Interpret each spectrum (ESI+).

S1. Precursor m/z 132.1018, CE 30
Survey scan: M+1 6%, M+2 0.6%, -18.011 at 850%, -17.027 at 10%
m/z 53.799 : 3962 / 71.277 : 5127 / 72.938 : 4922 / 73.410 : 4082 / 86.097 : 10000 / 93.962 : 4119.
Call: Likely formula C6H13NO2 ([M+H]+, ion C6H14NO2+). Some main peaks are unassigned, so the spectrum may be mixed. Retention 3.5 min.

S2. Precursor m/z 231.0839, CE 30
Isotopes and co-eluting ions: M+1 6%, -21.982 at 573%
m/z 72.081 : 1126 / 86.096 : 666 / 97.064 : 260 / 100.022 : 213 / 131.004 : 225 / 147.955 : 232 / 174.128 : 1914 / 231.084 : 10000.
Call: Fragments with one fitting formula: 72.081 C4H10N+. Retention 3.4 min.

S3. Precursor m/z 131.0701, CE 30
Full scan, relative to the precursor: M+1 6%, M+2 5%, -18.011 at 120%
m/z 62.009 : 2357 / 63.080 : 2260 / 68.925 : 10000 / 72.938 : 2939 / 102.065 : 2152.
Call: Ion formula probably C6H11O3+. Some main peaks are unassigned, so the spectrum may be mixed. Retention 3.5 min.

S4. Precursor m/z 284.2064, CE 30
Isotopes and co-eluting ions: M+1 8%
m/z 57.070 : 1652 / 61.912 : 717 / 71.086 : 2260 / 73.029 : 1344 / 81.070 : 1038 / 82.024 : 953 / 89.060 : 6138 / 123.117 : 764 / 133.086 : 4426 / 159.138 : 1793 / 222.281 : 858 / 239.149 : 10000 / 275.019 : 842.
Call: Likely formula C12H26O6 ([M+NH4]+, ion C12H30NO6+). Class: Organooxygen compounds. This scan alone may not settle the call. (p = 0.86). Retention 3.3 min.
Fragment ions: 57.070 = C4H9+ | 71.086 = C5H11+ | 73.029 = C3H5O2+ | 81.070 = C6H9+ | 89.060 = C4H9O2+ | 123.117 = C9H15+ | 159.138 = C9H19O2+ | 239.149 = C10H23O6+ (C2H7N lost)
Possible structures for C12H26O6 [M+NH4]+ (probability): 3,6,9,12,15-Pentaoxaheptadecan-1-ol, CCOCCOCCOCCOCCOCCO: 49% | something else: 51%

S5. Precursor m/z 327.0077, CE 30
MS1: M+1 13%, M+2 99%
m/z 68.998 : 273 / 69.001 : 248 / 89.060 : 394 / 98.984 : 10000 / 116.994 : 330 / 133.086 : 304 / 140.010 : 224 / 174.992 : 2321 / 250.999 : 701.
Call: Ion formula probably C9H19Cl3O4P+. Class: Organic phosphoric acids and derivatives. (p = 0.88). Retention 3.4 min.
Possible structures for C9H18Cl3O4P [M+H]+ (probability): Tris(1-chloro-2-propyl)phosphate, CC(CCl)OP(=O)(OC(C)CCl)OC(C)CCl: 30% | Tris(2-chloropropyl) phosphate, CC(Cl)COP(=O)(OCC(C)Cl)OCC(C)Cl: 4% | something else: 66%

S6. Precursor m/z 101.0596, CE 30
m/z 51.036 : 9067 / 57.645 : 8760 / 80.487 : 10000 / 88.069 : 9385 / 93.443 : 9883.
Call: Ion formula probably C5H9O2+. This scan alone may not settle the call. Some main peaks are unassigned, so the spectrum may be mixed. The spectrum may be mixed. Retention 3.4 min.

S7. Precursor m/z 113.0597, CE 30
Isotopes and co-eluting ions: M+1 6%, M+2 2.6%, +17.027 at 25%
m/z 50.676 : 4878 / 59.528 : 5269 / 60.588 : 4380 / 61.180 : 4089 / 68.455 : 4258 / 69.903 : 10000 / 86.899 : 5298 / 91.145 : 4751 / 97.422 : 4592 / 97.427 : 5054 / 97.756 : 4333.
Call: Ion formula probably C6H9O2+. This ion alone may not settle the call. Some main peaks are unassigned, so the spectrum may be mixed. Retention 3.5 min.

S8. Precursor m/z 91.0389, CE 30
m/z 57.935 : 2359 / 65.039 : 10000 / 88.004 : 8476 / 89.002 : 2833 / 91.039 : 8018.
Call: Ion formula probably C3H7O3+. The spectrum may be mixed. Retention 3.5 min.

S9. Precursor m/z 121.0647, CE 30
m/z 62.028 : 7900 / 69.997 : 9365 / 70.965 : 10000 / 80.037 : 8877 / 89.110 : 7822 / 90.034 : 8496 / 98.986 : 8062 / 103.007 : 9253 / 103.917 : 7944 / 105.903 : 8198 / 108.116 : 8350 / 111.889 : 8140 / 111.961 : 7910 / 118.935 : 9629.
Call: The ion is C8H9O+. Possibly formed in the source. Some main peaks are unassigned, so the spectrum may be mixed. The spectrum may be mixed. Retention 3.3 min.

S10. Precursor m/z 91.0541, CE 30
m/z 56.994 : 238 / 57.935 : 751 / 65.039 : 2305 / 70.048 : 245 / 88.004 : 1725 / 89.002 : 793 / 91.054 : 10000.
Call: Ion formula probably C7H7+. The spectrum may be mixed. Retention 3.6 min.

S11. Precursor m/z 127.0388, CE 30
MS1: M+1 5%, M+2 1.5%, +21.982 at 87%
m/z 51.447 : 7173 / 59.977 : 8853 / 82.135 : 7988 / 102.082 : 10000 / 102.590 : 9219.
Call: The ion is C6H7O3+. Possibly formed in the source. Some main peaks are unassigned, so the spectrum may be mixed. Retention 3.4 min.

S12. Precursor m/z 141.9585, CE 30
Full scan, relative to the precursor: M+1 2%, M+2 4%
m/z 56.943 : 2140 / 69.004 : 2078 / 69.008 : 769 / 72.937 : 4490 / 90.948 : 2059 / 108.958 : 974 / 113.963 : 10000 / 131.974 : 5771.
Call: Reads as inorganic or metal-containing ion. (p = 0.80). Retention 3.3 min.

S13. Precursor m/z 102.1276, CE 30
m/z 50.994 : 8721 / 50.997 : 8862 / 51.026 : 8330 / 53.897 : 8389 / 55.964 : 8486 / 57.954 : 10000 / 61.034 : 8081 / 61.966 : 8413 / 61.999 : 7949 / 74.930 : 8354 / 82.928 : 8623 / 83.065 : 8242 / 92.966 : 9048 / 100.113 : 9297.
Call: Ion formula probably C6H16N+. Some main peaks are unassigned, so the spectrum may be mixed. The spectrum may be mixed. Retention 3.6 min.

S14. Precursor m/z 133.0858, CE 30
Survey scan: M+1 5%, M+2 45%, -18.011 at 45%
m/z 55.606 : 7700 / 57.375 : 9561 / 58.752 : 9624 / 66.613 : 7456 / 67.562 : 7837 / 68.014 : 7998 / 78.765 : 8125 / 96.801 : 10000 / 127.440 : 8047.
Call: Ion formula probably C6H13O3+. This scan alone may not settle the call. Some main peaks are unassigned, so the spectrum may be mixed. Retention 3.3 min.

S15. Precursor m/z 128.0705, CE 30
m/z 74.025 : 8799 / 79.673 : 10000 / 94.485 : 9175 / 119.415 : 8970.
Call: Ion formula probably C6H10NO2+. This ion alone may not settle the call. Some main peaks are unassigned, so the spectrum may be mixed. The spectrum may be mixed. Retention 3.5 min.

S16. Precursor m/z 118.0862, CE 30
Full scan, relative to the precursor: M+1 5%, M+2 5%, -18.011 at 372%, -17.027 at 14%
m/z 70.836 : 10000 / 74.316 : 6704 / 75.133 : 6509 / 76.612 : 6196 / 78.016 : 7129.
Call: Ion formula probably C5H12NO2+. This scan alone may not settle the call. Some main peaks are unassigned, so the spectrum may be mixed. Retention 3.4 min.

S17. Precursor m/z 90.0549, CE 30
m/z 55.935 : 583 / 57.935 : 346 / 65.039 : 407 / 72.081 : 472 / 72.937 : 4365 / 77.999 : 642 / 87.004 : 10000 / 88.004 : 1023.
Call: The ion is C3H8NO2+. Some main peaks are unassigned, so the spectrum may be mixed. The spectrum may be mixed. Retention 3.5 min.

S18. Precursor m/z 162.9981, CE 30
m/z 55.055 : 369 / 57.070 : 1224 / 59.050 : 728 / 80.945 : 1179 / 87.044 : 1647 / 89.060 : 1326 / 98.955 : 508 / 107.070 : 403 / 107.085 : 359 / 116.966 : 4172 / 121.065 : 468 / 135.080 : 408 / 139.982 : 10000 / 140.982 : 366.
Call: Reads as inorganic or metal-containing ion. (p = 0.80) The spectrum may be mixed. Retention 3.4 min.

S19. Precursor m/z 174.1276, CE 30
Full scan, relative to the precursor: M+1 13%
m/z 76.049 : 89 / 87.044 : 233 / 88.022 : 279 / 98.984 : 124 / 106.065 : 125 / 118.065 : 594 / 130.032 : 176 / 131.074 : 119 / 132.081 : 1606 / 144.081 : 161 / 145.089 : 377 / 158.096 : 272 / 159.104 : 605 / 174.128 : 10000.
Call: [M+H]+ of C12H15N; best candidate, uncertain: 2,2,4-Trimethyl-1,2-dihydroquinoline, CC1=CC(C)(C)Nc2ccccc21. Class: Quinolines and derivatives. (p = 0.65). Retention 3.3 min.
Fragment ions: 106.065 = C7H8N+ (C5H8 lost) | 118.065 = C8H8N+ (C4H8 lost) | 132.081 = C9H10N+ (C3H6 lost) | 144.081 = C10H10N+ (C2H6 lost) | 145.089 = C10H11N+• | 158.096 = C11H12N+ (CH4 lost) | 159.104 = C11H13N+• | 174.128 = C12H16N+ precursor
Possible structures for C12H15N [M+H]+ (probability): 2,2,4-Trimethyl-1,2-dihydroquinoline, CC1=CC(C)(C)Nc2ccccc21: 65% | something else: 35%

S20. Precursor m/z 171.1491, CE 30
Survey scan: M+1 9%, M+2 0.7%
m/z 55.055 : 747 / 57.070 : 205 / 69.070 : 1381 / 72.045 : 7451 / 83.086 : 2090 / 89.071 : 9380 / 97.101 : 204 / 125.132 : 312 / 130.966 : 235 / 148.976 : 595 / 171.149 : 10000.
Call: Likely formula C9H18N2O ([M+H]+, ion C9H19N2O+). (p = 0.89). Retention 3.5 min.
Fragment ions: 55.055 = C4H7+ | 69.070 = C5H9+ | 72.045 = C3H6NO+ (C6H13N lost) | 83.086 = C6H11+ (C3H8N2O lost) | 89.071 = C3H9N2O+ (C6H10 lost) | 171.149 = C9H19N2O+ precursor
Possible structures for C9H18N2O [M+H]+ (probability): 3-Cyclohexyl-1,1-dimethylurea, CN(C)C(=O)NC1CCCCC1: 28% | something else: 72%

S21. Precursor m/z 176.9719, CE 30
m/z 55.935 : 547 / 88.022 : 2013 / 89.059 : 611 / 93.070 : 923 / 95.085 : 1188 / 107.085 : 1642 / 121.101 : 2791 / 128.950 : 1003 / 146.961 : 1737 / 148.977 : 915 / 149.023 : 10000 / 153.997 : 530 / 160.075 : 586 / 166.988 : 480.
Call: Reads as inorganic or metal-containing ion. This scan alone may not settle the call. (p = 0.78) The spectrum may be mixed. Retention 3.4 min.

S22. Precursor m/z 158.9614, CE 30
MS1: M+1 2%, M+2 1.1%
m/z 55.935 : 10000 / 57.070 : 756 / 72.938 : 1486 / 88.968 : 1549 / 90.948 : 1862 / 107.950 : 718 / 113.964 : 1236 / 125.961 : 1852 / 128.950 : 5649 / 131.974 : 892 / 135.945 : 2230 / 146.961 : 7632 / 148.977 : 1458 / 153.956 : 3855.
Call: Reads as inorganic or metal-containing ion. (p = 0.80). Retention 3.6 min.

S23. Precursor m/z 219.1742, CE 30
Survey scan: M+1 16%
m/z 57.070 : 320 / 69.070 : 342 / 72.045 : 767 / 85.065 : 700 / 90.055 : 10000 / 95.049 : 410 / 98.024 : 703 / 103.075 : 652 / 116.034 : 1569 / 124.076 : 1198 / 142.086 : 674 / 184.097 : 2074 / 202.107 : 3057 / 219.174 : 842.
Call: Fragments with one fitting formula: 85.065 C5H9O+. Retention 3.3 min.

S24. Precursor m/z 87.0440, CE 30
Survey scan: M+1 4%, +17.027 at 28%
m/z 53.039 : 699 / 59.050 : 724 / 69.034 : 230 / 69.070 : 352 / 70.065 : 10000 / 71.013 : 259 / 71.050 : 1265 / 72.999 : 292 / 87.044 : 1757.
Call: Fragments with one fitting formula: 71.050 C4H7O+, 59.050 C3H7O+, 53.039 C4H5+. Retention 3.4 min.

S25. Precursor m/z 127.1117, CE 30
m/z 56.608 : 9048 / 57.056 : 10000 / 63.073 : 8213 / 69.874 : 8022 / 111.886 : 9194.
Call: Ion formula probably C8H15O+. Some main peaks are unassigned, so the spectrum may be mixed. The spectrum may be mixed. Retention 3.4 min.

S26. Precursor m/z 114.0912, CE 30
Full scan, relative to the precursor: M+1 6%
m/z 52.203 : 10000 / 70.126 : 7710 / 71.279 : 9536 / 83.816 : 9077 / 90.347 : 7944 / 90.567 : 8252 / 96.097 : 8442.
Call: Ion formula probably C6H12NO+. This scan alone may not settle the call. Some main peaks are unassigned, so the spectrum may be mixed. Retention 3.5 min.

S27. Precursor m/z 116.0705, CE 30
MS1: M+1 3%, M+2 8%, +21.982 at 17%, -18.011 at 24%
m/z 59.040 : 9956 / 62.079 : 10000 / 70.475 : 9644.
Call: Ion formula probably C5H10NO2+. This scan alone may not settle the call. Some main peaks are unassigned, so the spectrum may be mixed. Retention 3.4 min.

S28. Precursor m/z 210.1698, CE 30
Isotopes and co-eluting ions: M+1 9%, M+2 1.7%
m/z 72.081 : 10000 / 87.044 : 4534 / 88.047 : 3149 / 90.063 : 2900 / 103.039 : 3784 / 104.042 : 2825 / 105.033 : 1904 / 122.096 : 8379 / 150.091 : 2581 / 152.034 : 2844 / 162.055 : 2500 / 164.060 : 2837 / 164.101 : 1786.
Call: No confident match or formula. Retention 3.5 min.

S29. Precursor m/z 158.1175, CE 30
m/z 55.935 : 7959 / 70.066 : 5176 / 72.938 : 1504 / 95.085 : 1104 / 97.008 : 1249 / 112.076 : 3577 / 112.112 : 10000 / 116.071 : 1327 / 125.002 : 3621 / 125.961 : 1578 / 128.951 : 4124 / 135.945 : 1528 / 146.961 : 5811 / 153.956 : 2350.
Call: Likely formula C8H15NO2 ([M+H]+, ion C8H16NO2+). The spectrum may be mixed. Retention 3.4 min.

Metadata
Mass spectrometer: Thermo Scientific Q Exactive Plus
